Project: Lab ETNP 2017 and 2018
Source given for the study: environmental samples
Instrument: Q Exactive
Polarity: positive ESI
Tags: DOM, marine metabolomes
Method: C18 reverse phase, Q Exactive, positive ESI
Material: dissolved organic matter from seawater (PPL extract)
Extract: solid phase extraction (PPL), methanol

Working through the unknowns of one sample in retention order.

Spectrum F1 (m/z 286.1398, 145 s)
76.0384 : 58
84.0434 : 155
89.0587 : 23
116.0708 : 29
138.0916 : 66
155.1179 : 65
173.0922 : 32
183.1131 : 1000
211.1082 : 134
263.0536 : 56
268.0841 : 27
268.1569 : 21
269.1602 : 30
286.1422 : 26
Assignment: Ion C12H20N3O5+, likely [M+H]+ of C12H19N3O5; structure open. Confidence 0.74.
Candidates for C12H21N3O6 [M+H-H2O]+, with the chance of each: Glu-Val-Gly, CC(C)C(NC(=O)C(N)CCC(=O)O)C(=O)NCC(=O)O: 10%; something else: 90%
Peaks: 76.0384: C2H6NO2+; 138.0916: C8H12NO+; 155.1179: C8H15N2O+; 183.1131: C9H15N2O2+; 211.1082: C10H15N2O3+ (loss of C2H5NO2); 286.1422: C12H20N3O5+ (precursor)

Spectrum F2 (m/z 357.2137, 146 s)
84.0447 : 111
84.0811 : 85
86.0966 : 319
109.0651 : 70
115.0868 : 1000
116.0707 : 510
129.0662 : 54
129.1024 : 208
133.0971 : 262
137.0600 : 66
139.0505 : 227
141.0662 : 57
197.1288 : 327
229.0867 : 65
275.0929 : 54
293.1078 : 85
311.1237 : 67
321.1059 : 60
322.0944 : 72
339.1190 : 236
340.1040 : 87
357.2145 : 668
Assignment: Ion C16H29N4O5+, likely [M+H]+ of C16H28N4O5; structure open. Confidence 0.83.
Candidates for C16H28N4O5 [M+H]+, with the chance of each: CC(C)CC(NC(=O)C1CCC(=O)N1)C(=O)NC(CCCN)C(=O)O (in silico): 8%; Gln-Ile-Pro, CCC(C)C(NC(=O)C(N)CCC(N)=O)C(=O)N1CCCC1C(=O)O: 4%; something else: 88%
Peaks: 84.0447: C4H6NO+; 84.0811: C5H10N+; 86.0966: C5H12N+; 109.0651: C7H9O+; 115.0868: C5H11N2O+; 116.0707: C5H10NO2+; 129.0662: C5H9N2O2+; 129.1024: C6H13N2O+; 133.0971: C5H13N2O2+; 137.0600: C8H9O2+; 139.0505: C6H7N2O2+; 141.0662: C6H9N2O2+; 197.1288: C10H17N2O2+; 357.2145: C16H29N4O5+ (precursor)

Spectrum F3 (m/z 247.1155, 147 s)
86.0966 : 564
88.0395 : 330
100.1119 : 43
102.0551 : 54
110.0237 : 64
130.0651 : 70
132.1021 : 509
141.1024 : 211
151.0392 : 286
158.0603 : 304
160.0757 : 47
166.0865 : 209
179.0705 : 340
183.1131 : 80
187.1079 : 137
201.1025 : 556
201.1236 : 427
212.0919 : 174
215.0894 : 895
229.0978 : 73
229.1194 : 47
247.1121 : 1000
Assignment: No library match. Formula: undetermined. Precursor loses CH4O to 215.0894. Small ions: 166.0865 C9H12NO2+, 141.1024 C7H13N2O+, 110.0237 C5H4NO2+, 102.0551 C4H8NO2+, 88.0395 C3H6NO2+, 86.0966 C5H12N+.

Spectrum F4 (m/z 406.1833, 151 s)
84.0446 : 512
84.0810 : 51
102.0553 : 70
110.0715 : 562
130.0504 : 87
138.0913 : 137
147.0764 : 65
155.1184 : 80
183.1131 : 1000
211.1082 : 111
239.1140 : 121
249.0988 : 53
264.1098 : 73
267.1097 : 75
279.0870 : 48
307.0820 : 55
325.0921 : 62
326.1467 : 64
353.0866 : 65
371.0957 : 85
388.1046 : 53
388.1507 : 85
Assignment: Ion formula probably C19H29NNaO7+. Another ion of the same compound would help confirm this.

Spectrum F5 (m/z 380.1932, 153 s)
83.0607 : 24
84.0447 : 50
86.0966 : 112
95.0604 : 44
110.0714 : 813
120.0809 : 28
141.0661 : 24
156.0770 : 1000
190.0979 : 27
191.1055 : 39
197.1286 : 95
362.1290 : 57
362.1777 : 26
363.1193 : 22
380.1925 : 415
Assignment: Ion formula probably C17H26N5O5+. Confidence 0.84.
Peaks: 84.0447: C4H6NO+; 86.0966: C5H12N+; 95.0604: C5H7N2+; 110.0714: C5H8N3+; 156.0770: C6H10N3O2+; 197.1286: C10H17N2O2+; 380.1925: C17H26N5O5+ (precursor)

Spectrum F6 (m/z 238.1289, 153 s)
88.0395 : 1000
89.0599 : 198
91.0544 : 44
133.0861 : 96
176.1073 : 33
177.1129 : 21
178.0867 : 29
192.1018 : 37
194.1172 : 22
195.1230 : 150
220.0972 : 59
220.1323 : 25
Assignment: [M+H]+ of C9H19NO6, probably 2-[2-[2-(2-hydroxyethoxy)ethoxy]ethoxy]ethyl carbamate, NC(=O)OCCOCCOCCOCCO. Likely class: Carboxylic acids and derivatives. Confidence 0.74.
Candidates for C9H19NO6 [M+H]+, with the chance of each: 2-[2-[2-(2-hydroxyethoxy)ethoxy]ethoxy]ethyl carbamate, NC(=O)OCCOCCOCCOCCO: 74%; something else: 26%
Peaks: 88.0395: C3H6NO2+; 89.0599: C4H9O2+ (*CCOCCO); 91.0544: C7H7+; 133.0861: C6H13O3+ (*CCOCCOCCO); 195.1230: C8H19O5+ (loss of HNCO)

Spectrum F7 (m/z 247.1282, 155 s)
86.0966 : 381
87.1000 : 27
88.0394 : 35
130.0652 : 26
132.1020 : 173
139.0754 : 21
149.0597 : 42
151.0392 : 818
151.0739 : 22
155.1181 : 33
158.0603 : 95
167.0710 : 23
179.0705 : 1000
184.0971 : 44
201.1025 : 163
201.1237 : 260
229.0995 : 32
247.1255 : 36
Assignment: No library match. Formula: undetermined. Precursor loses CH2O2 to 201.1237. Small ions: 132.1020 C6H14NO2+, 86.0966 C5H12N+.

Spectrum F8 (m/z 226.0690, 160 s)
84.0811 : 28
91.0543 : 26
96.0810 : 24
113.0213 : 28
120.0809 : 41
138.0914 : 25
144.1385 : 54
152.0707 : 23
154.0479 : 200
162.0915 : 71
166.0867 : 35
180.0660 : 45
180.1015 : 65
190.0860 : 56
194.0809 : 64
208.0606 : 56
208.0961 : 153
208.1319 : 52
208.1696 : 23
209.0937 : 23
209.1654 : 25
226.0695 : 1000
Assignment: Composition C8H13NNaO5+; not identified further. Another ion of the same compound would help confirm this.

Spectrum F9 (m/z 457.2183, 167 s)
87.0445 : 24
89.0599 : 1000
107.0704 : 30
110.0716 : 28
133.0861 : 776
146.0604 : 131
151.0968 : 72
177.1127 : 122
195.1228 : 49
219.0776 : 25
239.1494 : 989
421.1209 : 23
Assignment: Ion formula probably C21H33N2O9+. Confidence 0.59.
Peaks: 89.0599: C4H9O2+; 133.0861: C6H13O3+; 146.0604: C9H8NO+; 151.0968: C6H15O4+; 177.1127: C8H17O4+; 195.1228: C8H19O5+; 239.1494: C10H23O6+

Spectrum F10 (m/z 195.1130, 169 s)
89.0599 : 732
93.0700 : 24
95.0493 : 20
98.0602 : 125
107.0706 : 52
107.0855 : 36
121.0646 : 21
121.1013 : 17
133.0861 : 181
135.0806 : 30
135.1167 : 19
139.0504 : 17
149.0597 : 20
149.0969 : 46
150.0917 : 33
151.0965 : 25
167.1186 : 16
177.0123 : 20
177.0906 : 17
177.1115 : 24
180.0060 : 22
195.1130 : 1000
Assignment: Ion C10H15N2O2+, likely [M+H]+ of C10H14N2O2; structure open. Confidence 0.76.
Candidates for C10H14N2O2 [M+H]+, with the chance of each: O=C1C2CCCN2C(=O)C2CCCN12: 11%; Laccarin, CC(O)=C1C(O)=NC2C1=NCCC2C: 4%; something else: 85%
Peaks: 98.0602: C5H8NO+ (loss of C5H7NO); 107.0855: C8H11+ (loss of C2H4N2O2); 135.0806: C9H11O+ (loss of CH4N2O); 150.0917: C9H12NO+ (loss of CH3NO); 195.1130: C10H15N2O2+ (precursor)

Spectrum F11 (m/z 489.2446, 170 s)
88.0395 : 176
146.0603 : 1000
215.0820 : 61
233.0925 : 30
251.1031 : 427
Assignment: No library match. Tentative formulas, best first: C22H37N2O10+, score 0.81. Under C22H37N2O10+: fragment formulas: 251.1031 C12H15N2O4+, 215.0820 C12H11N2O2+, 146.0603 C9H8NO+, 88.0395 C3H6NO2+.

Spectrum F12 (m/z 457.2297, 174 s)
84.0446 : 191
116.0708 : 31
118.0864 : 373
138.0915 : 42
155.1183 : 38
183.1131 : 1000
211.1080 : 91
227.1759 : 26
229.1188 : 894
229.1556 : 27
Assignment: Ion formula probably C20H33N4O8+. Likely class: Carboxylic acids and derivatives. Confidence 0.79.
Peaks: 84.0446: C4H6NO+; 118.0864: C5H12NO2+; 138.0915: C8H12NO+; 183.1131: C9H15N2O2+; 211.1080: C10H15N2O3+; 229.1188: C10H17N2O4+

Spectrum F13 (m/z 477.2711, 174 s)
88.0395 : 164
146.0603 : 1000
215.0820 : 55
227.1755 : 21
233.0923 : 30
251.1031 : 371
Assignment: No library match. Tentative formulas, best first: C24H37N4O6+, score 0.49. Small ions: 88.0395 C3H6NO2+.

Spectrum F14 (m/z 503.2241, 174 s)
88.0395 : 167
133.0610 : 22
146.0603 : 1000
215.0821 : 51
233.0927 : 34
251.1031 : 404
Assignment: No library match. Tentative formulas, best first: C22H35N2O11+, score 0.64. Under C22H35N2O11+: fragment formulas: 251.1031 C12H15N2O4+, 215.0821 C12H11N2O2+, 146.0603 C9H8NO+, 88.0395 C3H6NO2+.

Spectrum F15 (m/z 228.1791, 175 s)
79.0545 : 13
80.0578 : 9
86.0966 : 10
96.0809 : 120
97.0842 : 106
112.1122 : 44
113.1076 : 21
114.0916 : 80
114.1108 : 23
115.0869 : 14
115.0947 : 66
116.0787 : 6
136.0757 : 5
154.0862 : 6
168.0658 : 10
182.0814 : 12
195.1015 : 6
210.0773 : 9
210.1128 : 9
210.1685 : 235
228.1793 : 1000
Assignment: Composition C12H23N2O2+; not identified further. What was isolated is the M+1 isotope of that ion.

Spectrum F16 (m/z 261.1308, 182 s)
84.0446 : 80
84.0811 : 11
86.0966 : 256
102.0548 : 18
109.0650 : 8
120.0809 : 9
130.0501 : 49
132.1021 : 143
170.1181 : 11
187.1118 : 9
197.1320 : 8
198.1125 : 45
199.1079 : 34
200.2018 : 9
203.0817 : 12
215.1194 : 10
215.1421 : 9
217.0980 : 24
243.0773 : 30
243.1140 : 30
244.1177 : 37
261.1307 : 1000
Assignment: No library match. Formula: undetermined. Small ions: 132.1021 C6H14NO2+, 102.0548 C4H8NO2+, 86.0966 C5H12N+, 84.0446 C4H6NO+.

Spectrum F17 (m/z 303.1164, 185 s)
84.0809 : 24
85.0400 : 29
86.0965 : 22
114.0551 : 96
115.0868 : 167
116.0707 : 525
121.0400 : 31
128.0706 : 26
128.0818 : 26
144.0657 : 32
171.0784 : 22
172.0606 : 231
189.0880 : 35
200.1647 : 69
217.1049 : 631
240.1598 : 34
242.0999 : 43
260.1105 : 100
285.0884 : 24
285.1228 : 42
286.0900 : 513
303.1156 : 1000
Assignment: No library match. Tentative formulas, best first: C16H19N2O2S+, score 0.89. Under C16H19N2O2S+: peaks explained: 286.0900 C16H16NO2S+, 260.1105 C15H18NOS+, 242.0999 C15H16NS+, 217.1049 C14H17S+, 128.0706 C6H10NO2+, 121.0400 C6H5N2O+, 116.0707 C5H10NO2+, 115.0868 C5H11N2O+, 114.0551 C5H8NO2+, 85.0400 C3H5N2O+. Precursor loses NH3 to 286.0900, HNCO to 260.1105.

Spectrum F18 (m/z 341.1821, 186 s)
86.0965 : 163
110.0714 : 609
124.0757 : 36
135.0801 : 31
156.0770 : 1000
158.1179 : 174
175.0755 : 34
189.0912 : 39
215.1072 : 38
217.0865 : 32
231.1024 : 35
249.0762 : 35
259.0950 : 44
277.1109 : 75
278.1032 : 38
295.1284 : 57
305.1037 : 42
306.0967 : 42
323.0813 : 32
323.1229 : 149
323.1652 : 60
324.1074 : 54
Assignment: Ion C15H25N4O5+, likely [M+H]+ of C15H24N4O5; structure open. Likely class: Carboxylic acids and derivatives. Confidence 0.83.
Peaks: 86.0965: C5H12N+; 110.0714: C5H8N3+; 156.0770: C6H10N3O2+; 158.1179: C8H16NO2+; 295.1284: C14H19N2O5+ (loss of CH6N2)

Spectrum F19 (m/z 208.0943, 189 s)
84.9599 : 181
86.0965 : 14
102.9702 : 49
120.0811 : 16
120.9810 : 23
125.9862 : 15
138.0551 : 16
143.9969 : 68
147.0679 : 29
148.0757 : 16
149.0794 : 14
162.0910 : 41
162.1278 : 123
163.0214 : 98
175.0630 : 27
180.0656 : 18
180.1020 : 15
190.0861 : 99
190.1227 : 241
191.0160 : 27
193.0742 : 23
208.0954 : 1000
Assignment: Composition C9H15NNaO3+; not identified further. Another ion of the same compound would help confirm this.

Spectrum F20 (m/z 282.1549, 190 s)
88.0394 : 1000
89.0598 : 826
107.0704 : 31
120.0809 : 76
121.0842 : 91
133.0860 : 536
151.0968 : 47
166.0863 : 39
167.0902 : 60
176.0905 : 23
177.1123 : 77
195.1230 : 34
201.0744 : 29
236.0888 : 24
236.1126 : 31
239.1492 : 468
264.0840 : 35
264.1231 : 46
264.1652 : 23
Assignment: [M+H]+ of C11H23NO7; best candidate, uncertain: NC(=O)OCCOCCOCCOCCOCCO. Likely class: Carboxylic acids and derivatives. Confidence 0.68.
Candidates for C11H23NO7 [M+H]+, with the chance of each: NC(=O)OCCOCCOCCOCCOCCO: 68%; something else: 32%
Peaks: 88.0394: C3H6NO2+; 89.0598: C4H9O2+; 120.0809: C8H10N+; 133.0860: C6H13O3+; 151.0968: C6H15O4+; 177.1123: C8H17O4+; 239.1492: C10H23O6+ (loss of HNCO)

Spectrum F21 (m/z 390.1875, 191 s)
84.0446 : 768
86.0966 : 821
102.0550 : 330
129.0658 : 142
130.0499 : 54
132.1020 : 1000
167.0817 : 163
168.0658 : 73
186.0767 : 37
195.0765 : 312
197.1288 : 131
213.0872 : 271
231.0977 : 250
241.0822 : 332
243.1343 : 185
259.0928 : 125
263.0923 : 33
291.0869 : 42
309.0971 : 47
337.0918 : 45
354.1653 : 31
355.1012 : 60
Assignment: [M+H]+ of C16H27N3O8; a weak lead is Glu-Glu-Leu, CC(C)CC(NC(=O)C(CCC(=O)O)NC(=O)C(N)CCC(=O)O)C(=O)O or something close to it. Likely class: Polypeptides. Confidence 0.52.
Candidates for C16H27N3O8 [M+H]+, with the chance of each: Glu-Glu-Leu, CC(C)CC(NC(=O)C(CCC(=O)O)NC(=O)C(N)CCC(=O)O)C(=O)O: 34%; Glu-Glu-Ile, CCC(C)C(NC(=O)C(CCC(=O)O)NC(=O)C(N)CCC(=O)O)C(=O)O: 10%; something else: 56%
Peaks: 84.0446: C4H6NO+; 86.0966: C5H12N+; 102.0550: C4H8NO2+; 129.0658: C5H9N2O2+; 130.0499: C5H8NO3+; 132.1020: C6H14NO2+; 167.0817: C8H11N2O2+; 168.0658: C8H10NO3+; 195.0765: C9H11N2O3+; 197.1288: C10H17N2O2+; 213.0872: C9H13N2O4+; 231.0977: C9H15N2O5+; 241.0822: C10H13N2O5+; 243.1343: C11H19N2O4+; 259.0928: C10H15N2O6+

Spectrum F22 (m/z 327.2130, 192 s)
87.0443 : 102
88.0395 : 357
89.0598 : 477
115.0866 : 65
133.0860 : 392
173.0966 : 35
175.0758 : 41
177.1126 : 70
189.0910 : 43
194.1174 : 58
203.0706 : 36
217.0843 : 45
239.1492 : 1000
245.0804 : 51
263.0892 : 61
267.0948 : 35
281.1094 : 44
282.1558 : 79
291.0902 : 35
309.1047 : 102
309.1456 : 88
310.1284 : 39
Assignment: Ion C13H31N2O7+, likely [M+NH4]+ of C13H27NO7; structure open. Confidence 0.77.
Peaks: 87.0443: C4H7O2+; 88.0395: C3H6NO2+; 89.0598: C4H9O2+; 115.0866: C5H11N2O+; 133.0860: C6H13O3+; 175.0758: C11H11O2+; 177.1126: C8H17O4+; 194.1174: C11H16NO2+; 239.1492: C10H23O6+ (loss of C3H8N2O); 282.1558: C11H24NO7+ (loss of C2H7N)
